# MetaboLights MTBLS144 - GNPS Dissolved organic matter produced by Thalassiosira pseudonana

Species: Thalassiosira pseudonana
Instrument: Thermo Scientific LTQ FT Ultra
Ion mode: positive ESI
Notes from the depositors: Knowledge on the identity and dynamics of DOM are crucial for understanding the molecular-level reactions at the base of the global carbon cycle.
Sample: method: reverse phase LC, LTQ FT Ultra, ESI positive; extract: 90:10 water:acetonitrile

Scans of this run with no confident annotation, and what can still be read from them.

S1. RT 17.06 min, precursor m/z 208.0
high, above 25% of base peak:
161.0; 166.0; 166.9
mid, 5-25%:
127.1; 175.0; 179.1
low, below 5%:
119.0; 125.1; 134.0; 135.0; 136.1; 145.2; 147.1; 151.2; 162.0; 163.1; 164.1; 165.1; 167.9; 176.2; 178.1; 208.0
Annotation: Likely inorganic or metal-containing ion. This scan alone may not settle the call.

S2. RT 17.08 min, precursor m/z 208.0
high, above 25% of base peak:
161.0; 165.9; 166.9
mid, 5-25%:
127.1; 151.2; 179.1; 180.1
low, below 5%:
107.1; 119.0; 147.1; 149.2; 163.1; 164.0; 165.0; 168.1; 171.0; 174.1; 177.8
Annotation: Likely inorganic or metal-containing ion. This scan alone may not settle the call.

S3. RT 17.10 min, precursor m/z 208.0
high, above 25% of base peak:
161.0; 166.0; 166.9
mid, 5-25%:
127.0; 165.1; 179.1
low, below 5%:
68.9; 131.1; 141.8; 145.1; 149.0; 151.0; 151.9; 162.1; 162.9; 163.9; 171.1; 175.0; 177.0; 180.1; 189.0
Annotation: Likely inorganic or metal-containing ion. This scan alone may not settle the call.

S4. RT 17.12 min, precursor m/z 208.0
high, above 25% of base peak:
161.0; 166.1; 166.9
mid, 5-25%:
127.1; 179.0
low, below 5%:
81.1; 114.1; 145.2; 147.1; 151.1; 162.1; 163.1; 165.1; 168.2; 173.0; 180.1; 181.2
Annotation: Likely inorganic or metal-containing ion. This scan alone may not settle the call.

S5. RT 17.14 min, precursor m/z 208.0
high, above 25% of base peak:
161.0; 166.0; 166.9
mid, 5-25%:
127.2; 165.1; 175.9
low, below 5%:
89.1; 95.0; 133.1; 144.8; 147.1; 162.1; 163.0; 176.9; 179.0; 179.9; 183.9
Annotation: Likely inorganic or metal-containing ion. This scan alone may not settle the call.

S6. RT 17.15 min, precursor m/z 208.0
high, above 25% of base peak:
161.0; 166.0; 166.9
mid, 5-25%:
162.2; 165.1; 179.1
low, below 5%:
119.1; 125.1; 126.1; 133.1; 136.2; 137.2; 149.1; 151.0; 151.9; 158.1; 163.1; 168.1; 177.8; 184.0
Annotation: Likely inorganic or metal-containing ion. This scan alone may not settle the call.

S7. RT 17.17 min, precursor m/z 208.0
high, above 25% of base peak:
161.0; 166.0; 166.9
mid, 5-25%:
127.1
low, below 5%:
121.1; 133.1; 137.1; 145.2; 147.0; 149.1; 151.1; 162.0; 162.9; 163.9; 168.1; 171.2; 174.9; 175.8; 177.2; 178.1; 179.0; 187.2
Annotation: Likely inorganic or metal-containing ion. This scan alone may not settle the call.

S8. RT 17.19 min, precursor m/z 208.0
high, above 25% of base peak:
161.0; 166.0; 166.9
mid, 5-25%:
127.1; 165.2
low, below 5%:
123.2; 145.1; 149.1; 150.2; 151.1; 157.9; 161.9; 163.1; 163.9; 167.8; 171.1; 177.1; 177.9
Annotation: Likely inorganic or metal-containing ion. This scan alone may not settle the call.

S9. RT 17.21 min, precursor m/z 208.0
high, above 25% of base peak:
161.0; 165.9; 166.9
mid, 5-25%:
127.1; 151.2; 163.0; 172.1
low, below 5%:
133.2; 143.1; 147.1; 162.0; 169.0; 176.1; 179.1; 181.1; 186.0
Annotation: Likely inorganic or metal-containing ion. This scan alone may not settle the call.

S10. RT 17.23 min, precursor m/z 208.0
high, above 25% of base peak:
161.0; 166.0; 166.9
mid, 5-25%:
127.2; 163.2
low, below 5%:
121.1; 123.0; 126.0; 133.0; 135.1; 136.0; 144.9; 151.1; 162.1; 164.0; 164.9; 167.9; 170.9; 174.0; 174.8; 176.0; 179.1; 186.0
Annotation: Likely inorganic or metal-containing ion. This scan alone may not settle the call.

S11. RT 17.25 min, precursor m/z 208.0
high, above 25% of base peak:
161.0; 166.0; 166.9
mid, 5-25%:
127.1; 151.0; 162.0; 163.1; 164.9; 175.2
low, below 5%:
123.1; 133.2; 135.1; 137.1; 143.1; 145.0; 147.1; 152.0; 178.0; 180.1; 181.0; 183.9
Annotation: Likely inorganic or metal-containing ion. This scan alone may not settle the call.

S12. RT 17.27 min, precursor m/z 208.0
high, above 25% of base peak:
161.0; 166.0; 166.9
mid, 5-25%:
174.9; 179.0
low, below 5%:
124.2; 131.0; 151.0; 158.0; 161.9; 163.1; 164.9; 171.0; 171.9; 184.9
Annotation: Likely inorganic or metal-containing ion.

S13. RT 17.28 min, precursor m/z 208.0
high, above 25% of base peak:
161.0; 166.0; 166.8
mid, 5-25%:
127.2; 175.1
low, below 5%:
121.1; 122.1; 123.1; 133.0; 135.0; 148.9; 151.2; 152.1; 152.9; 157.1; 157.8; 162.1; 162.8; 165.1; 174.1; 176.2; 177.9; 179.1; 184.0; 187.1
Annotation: Likely inorganic or metal-containing ion. This scan alone may not settle the call.

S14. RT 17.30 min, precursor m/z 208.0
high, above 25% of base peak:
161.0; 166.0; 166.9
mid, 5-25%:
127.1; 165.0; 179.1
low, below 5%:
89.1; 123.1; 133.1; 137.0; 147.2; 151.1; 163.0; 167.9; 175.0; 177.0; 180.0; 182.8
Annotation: Likely inorganic or metal-containing ion. This scan alone may not settle the call.

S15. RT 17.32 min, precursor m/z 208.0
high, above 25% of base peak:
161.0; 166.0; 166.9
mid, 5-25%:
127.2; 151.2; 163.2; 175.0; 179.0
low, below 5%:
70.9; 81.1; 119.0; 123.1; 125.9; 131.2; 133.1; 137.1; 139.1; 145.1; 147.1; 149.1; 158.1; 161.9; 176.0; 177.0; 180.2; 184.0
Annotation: Likely inorganic or metal-containing ion. This scan alone may not settle the call.

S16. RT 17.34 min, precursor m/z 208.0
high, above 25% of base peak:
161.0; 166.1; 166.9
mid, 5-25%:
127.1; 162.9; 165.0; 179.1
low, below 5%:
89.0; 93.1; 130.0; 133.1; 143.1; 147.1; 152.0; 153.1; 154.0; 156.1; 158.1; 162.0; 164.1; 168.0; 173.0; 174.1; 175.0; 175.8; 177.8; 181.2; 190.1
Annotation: Likely inorganic or metal-containing ion. This scan alone may not settle the call.
